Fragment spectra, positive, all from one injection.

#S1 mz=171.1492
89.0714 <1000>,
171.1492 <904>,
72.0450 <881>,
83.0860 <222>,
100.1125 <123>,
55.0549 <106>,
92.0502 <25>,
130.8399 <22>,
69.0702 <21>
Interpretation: C9H19N2O+; most likely C9H18N2O as [M+H]+. No structure assigned. Retention 10.3 min.
Structure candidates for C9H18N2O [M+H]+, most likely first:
  3-Cyclohexyl-1,1-dimethylurea, CN(C)C(=O)NC1CCCCC1 (14%)
  something else (86%)
Fragment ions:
  55.0549 C4H7+
  72.0450 C3H6NO+ (C6H13N lost)
  83.0860 C6H11+ (C3H8N2O lost)
  89.0714 C3H9N2O+ (C6H10 lost)
  100.1125 C6H14N+ (C3H5NO lost)
  171.1492 C9H19N2O+ (precursor)

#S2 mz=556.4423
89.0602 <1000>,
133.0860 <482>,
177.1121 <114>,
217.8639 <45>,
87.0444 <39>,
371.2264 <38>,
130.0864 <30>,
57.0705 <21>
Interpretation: [M+NH4]+ of C28H58O9; a weak lead is Octaethylene glycol monododecyl ether, CCCCCCCCCCCCOCCOCCOCCOCCOCCOCCOCCOCCO or something close to it. Class: Organooxygen compounds. Retention 10.3 min.
Structure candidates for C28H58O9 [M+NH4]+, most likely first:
  Octaethylene glycol monododecyl ether, CCCCCCCCCCCCOCCOCCOCCOCCOCCOCCOCCOCCO (56%)
  something else (44%)
Fragment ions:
  89.0602 C4H9O2+
  133.0860 C6H13O3+
  177.1121 C8H17O4+

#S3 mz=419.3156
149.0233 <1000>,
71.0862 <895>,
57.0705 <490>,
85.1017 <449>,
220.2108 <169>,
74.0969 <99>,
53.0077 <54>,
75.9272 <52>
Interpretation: C26H43O4+; most likely C26H42O4 as [M+H]+. No structure assigned. Class: Benzene and substituted derivatives. Retention 10.3 min.
Structure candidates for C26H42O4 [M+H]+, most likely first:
  Diisononyl phthalate, CC(C)CCCCCCOC(=O)c1ccccc1C(=O)OCCCCCCC(C)C (30%)
  Bis(3,5,5-trimethylhexyl) phthalate, CC(CCOC(=O)c1ccccc1C(=O)OCCC(C)CC(C)(C)C)CC(C)(C)C (5%)
  bis(2,4-dimethylheptyl) benzene-1,2-dicarboxylate, CCCC(C)CC(C)COC(=O)c1ccccc1C(=O)OCC(C)CC(C)CCC (3%)
  something else (62%)
Fragment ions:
  57.0705 C4H9+
  71.0862 C5H11+
  85.1017 C6H13+
  149.0233 C8H5O3+

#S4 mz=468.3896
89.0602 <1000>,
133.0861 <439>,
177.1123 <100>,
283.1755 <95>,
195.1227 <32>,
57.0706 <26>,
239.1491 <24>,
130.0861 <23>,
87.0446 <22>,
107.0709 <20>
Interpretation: C24H54NO7+; most likely C24H50O7 as [M+NH4]+. No structure assigned. Class: Organooxygen compounds. Retention 10.4 min.
Structure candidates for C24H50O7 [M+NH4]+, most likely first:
  Hexaethylene glycol monododecyl ether, CCCCCCCCCCCCOCCOCCOCCOCCOCCOCCO (15%)
  CCCCCCCCCCC(C)OCCOCCOCCOCCOCCOCCO (in silico) (5%)
  CCCCCCCC(CCCC)OCCOCCOCCOCCOCCOCCO (4%)
  something else (76%)
Fragment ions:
  283.1755 C12H27O7+

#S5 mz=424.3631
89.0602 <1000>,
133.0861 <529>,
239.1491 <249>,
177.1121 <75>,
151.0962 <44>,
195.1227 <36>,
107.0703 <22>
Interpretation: [M+NH4]+ of C22H46O6; probably Laureth-5, CCCCCCCCCCCCOCCOCCOCCOCCOCCO or a near isomer. Class: Organooxygen compounds. Retention 10.4 min.
Structure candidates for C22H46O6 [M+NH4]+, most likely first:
  Laureth-5, CCCCCCCCCCCCOCCOCCOCCOCCOCCO (49%)
  CCCCCCCCCCC(C)OCCOCCOCCOCCOCCO (17%)
  CCCCCCCCCC(CC)OCCOCCOCCOCCOCCO (9%)
  CCCCCCCC(CCCC)OCCOCCOCCOCCOCCO (4%)
  something else (21%)
Fragment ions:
  151.0962 C6H15O4+
  239.1491 C10H23O6+

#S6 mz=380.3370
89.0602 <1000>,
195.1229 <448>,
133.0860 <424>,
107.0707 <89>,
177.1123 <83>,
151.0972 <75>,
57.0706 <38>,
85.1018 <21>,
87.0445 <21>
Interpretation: [M+NH4]+ of C20H42O5; a weak lead is 3,6,9,12-Tetraoxatetracosan-1-ol, CCCCCCCCCCCCOCCOCCOCCOCCO or something close to it. Class: Organooxygen compounds. Retention 10.4 min.
Structure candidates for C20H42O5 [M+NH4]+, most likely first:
  3,6,9,12-Tetraoxatetracosan-1-ol, CCCCCCCCCCCCOCCOCCOCCOCCO (69%)
  2-[2-[2-(2-dodecan-2-yloxyethoxy)ethoxy]ethoxy]ethanol, CCCCCCCCCCC(C)OCCOCCOCCOCCO (9%)
  2-[2-[2-(2-dodecan-3-yloxyethoxy)ethoxy]ethoxy]ethanol, CCCCCCCCCC(CC)OCCOCCOCCOCCO (6%)
  something else (16%)
Fragment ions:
  107.0707 C4H11O3+
  151.0972 C6H15O4+
  195.1229 C8H19O5+

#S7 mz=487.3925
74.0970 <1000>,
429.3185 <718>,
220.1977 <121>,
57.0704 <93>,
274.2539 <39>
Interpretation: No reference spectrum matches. Formula: undetermined. Retention 10.5 min.

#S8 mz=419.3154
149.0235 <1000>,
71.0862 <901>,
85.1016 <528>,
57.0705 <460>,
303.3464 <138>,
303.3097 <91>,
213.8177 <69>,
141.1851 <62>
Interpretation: C26H43O4+; most likely C26H42O4 as [M+H]+. No structure assigned. Class: Benzene and substituted derivatives. Retention 10.5 min.
Structure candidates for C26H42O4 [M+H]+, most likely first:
  Diisononyl phthalate, CC(C)CCCCCCOC(=O)c1ccccc1C(=O)OCCCCCCC(C)C (30%)
  Bis(3,5,5-trimethylhexyl) phthalate, CC(CCOC(=O)c1ccccc1C(=O)OCCC(C)CC(C)(C)C)CC(C)(C)C (5%)
  bis(2,4-dimethylheptyl) benzene-1,2-dicarboxylate, CCCC(C)CC(C)COC(=O)c1ccccc1C(=O)OCC(C)CC(C)CCC (3%)
  something else (62%)
Fragment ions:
  57.0705 C4H9+
  71.0862 C5H11+
  85.1016 C6H13+
  149.0235 C8H5O3+

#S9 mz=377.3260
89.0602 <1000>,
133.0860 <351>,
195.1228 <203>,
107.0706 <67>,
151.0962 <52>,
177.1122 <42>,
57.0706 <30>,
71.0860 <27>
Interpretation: [M+H]+ of C21H44O5; a weak lead is 2-[2-[2-(2-tridecoxyethoxy)ethoxy]ethoxy]ethanol, CCCCCCCCCCCCCOCCOCCOCCOCCO or something close to it. Class: Organooxygen compounds. Retention 10.6 min.
Structure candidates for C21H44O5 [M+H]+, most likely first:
  2-[2-[2-(2-tridecoxyethoxy)ethoxy]ethoxy]ethanol, CCCCCCCCCCCCCOCCOCCOCCOCCO (58%)
  something else (42%)
Fragment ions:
  107.0706 C4H11O3+
  151.0962 C6H15O4+
  195.1228 C8H19O5+

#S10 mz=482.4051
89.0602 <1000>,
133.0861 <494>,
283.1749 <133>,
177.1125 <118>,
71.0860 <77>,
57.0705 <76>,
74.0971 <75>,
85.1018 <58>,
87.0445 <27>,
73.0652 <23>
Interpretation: C25H56NO7+; most likely C25H52O7 as [M+NH4]+. No structure assigned. Class: Organooxygen compounds. Retention 10.7 min.
Structure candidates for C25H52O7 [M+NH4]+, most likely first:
  CCCCCCCCCCCCCOCCOCCOCCOCCOCCOCCO (27%)
  CCCCCCCCCCCC(C)OCCOCCOCCOCCOCCOCCO (in silico) (8%)
  something else (65%)
Fragment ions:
  57.0705 C4H9+
  71.0860 C5H11+
  85.1018 C6H13+

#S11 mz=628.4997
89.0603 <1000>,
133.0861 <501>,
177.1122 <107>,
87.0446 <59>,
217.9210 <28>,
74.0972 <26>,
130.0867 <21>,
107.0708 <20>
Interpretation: [M+NH4]+ of C32H66O10; a weak lead is CCCCCCCCCCCCCCOCCOCCOCCOCCOCCOCCOCCOCCOCCO or something close to it. Class: Organooxygen compounds. Retention 10.8 min.
Structure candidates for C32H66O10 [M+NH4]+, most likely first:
  CCCCCCCCCCCCCCOCCOCCOCCOCCOCCOCCOCCOCCOCCO (66%)
  something else (34%)
Fragment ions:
  87.0446 C4H7O2+
  89.0603 C4H9O2+
  133.0861 C6H13O3+
  177.1122 C8H17O4+

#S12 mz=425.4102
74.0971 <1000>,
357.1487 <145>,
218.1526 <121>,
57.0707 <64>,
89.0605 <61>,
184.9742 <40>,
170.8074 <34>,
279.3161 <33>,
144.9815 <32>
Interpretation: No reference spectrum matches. Candidate ion formulas, none certain: C26H53N2O2+, score 0.51. If right, neutral C26H52N2O2, [M+H]+. If C26H53N2O2+: fragments: 74.0971 C4H12N+, 57.0707 C4H9+. Retention 10.8 min.

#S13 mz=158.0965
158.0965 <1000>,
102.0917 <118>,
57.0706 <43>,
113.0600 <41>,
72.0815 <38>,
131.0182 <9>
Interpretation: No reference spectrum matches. Formula: undetermined. Retention 10.8 min.

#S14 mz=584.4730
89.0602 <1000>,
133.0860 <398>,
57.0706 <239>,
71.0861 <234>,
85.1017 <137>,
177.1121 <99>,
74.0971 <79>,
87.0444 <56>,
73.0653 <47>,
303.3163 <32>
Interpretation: [M+NH4]+ of C30H62O9; a weak lead is CCCCCCCCCCCCCCOCCOCCOCCOCCOCCOCCOCCOCCO or something close to it. Class: Organooxygen compounds. Retention 10.9 min.
Structure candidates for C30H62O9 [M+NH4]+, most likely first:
  CCCCCCCCCCCCCCOCCOCCOCCOCCOCCOCCOCCOCCO (60%)
  something else (40%)
Fragment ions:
  57.0706 C4H9+
  71.0861 C5H11+
  73.0653 C4H9O+
  85.1017 C6H13+
  87.0444 C4H7O2+
  89.0602 C4H9O2+
  133.0860 C6H13O3+
  177.1121 C8H17O4+

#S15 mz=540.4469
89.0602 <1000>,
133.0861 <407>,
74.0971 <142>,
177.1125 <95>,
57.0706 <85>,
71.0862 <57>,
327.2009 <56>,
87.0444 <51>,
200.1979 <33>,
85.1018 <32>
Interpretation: [M+NH4]+ of C28H58O8; a weak lead is CCCCCCCCCCCCCCOCCOCCOCCOCCOCCOCCOCCO or something close to it. Class: Organooxygen compounds. Retention 11.0 min.
Structure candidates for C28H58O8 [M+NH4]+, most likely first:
  CCCCCCCCCCCCCCOCCOCCOCCOCCOCCOCCOCCO (58%)
  something else (42%)
Fragment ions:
  57.0706 C4H9+
  71.0862 C5H11+
  87.0444 C4H7O2+

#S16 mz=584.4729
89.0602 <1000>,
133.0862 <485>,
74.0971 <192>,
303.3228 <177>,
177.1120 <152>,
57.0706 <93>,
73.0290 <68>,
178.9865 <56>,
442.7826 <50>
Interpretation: [M+NH4]+ of C30H62O9; a weak lead is CCCCCCCCCCCCCCOCCOCCOCCOCCOCCOCCOCCOCCO or something close to it. Class: Organooxygen compounds. Retention 11.0 min.
Structure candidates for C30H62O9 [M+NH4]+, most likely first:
  CCCCCCCCCCCCCCOCCOCCOCCOCCOCCOCCOCCOCCO (57%)
  something else (43%)
Fragment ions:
  57.0706 C4H9+
  73.0290 C3H5O2+
  89.0602 C4H9O2+
  133.0862 C6H13O3+
  177.1120 C8H17O4+

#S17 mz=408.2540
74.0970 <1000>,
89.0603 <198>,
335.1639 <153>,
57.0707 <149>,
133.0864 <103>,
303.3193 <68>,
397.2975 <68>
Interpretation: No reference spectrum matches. Formula: undetermined. Retention 11.0 min.

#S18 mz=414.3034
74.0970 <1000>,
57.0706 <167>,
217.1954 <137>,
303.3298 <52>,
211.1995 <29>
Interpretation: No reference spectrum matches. Candidate ion formulas, none certain: C23H44NO3S+, score 0.54. If right, neutral C23H43NO3S, [M+H]+. If C23H44NO3S+: peaks explained: 217.1954 C16H25+, 74.0970 C4H12N+, 57.0706 C4H9+. Retention 11.1 min.

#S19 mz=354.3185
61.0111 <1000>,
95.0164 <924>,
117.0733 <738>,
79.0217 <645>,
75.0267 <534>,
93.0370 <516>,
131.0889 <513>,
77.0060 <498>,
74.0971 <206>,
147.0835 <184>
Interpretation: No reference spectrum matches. Formula: undetermined. Retention 11.1 min.

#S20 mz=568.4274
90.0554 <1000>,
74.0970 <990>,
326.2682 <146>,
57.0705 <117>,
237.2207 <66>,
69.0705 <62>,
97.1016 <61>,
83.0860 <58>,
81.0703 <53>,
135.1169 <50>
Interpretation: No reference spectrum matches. Formula: undetermined. Retention 11.2 min.

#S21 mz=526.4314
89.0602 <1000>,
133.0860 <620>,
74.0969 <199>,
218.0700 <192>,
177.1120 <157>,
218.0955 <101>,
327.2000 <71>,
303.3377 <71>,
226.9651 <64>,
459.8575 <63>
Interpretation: Tentative composition C27H60NO8+. Retention 11.2 min.
Structure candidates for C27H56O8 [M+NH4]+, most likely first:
  CCCCCCCCCCCCCOCCOCCOCCOCCOCCOCCOCCO (24%)
  CC(C)CCCCCCCCCCOCCOCCOCCOCCOCCOCCOCCO (3%)
  CCCCCCCCCCCC(C)OCCOCCOCCOCCOCCOCCOCCO (in silico) (3%)
  something else (70%)

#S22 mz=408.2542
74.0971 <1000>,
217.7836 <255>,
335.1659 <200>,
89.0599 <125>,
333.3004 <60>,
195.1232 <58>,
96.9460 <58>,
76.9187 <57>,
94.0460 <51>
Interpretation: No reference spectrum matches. Candidate ion formulas, none certain: C26H34NO3+, score 0.33. Retention 11.2 min.

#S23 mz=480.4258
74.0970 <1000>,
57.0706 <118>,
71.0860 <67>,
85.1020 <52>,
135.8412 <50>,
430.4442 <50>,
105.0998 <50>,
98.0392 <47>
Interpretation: Tentative composition C26H58NO6+. Class: Organooxygen compounds. Retention 11.2 min.
Fragment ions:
  57.0706 C4H9+
  71.0860 C5H11+
  85.1020 C6H13+

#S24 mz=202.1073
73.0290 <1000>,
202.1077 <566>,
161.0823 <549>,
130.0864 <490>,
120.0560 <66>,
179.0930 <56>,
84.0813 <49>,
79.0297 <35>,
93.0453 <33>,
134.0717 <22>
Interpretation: Tentative composition C9H16NO4+. This spectrum alone may not be enough to confirm it. Retention 11.2 min.
Fragment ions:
  73.0290 C3H5O2+
  84.0813 C5H10N+
  130.0864 C6H12NO2+ (C3H4O2 lost)
  161.0823 C7H13O4+ (C2H3N lost)
  202.1077 C9H16NO4+ (precursor)

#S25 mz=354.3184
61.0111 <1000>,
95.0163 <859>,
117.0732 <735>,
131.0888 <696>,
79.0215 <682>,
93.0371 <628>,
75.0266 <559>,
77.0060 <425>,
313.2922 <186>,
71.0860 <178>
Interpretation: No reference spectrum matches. Formula: undetermined. Retention 11.3 min.

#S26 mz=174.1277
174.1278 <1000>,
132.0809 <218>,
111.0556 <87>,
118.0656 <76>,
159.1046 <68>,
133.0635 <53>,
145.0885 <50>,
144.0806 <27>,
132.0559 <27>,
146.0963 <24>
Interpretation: [M+H]+ of C12H15N, probably 2,2,4-Trimethyl-1,2-dihydroquinoline, CC1=CC(C)(C)Nc2ccccc21. Class: Quinolines and derivatives. Retention 11.3 min.
Structure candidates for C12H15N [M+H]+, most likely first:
  2,2,4-Trimethyl-1,2-dihydroquinoline, CC1=CC(C)(C)Nc2ccccc21 (84%)
  something else (16%)
Fragment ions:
  118.0656 C8H8N+ (C4H8 lost)
  132.0809 C9H10N+ (C3H6 lost)
  144.0806 C10H10N+ (C2H6 lost)
  145.0885 C10H11N+•
  146.0963 C10H12N+ (C2H4 lost)
  159.1046 C11H13N+•
  174.1278 C12H16N+ (precursor)

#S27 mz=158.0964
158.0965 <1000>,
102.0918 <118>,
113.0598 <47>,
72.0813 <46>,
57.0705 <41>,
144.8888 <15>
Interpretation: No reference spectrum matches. Formula: undetermined. Retention 11.3 min.

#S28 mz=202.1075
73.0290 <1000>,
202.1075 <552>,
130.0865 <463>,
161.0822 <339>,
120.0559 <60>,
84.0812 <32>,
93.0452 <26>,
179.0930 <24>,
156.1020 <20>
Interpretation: The ion is C9H16NO4+. Class: Carboxylic acids and derivatives. A better scan would help confirm this. Retention 11.3 min.
Fragment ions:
  73.0290 C3H5O2+
  130.0865 C6H12NO2+ (C3H4O2 lost)
  161.0822 C7H13O4+ (C2H3N lost)
  202.1075 C9H16NO4+ (precursor)

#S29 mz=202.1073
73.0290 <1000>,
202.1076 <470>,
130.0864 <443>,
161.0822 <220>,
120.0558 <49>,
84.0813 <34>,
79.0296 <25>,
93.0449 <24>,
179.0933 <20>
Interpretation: The ion is C9H16NO4+. Class: Carboxylic acids and derivatives. A better scan would help confirm this. Retention 11.4 min.
Fragment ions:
  73.0290 C3H5O2+
  130.0864 C6H12NO2+ (C3H4O2 lost)
  161.0822 C7H13O4+ (C2H3N lost)
  202.1076 C9H16NO4+ (precursor)

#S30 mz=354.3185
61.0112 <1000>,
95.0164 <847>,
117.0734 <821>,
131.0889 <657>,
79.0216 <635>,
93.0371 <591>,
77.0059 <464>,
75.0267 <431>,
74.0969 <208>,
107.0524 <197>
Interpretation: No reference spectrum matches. Formula: undetermined. Retention 11.4 min.

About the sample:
Acquired on: Q Exactive HF
Run type: blank
Study: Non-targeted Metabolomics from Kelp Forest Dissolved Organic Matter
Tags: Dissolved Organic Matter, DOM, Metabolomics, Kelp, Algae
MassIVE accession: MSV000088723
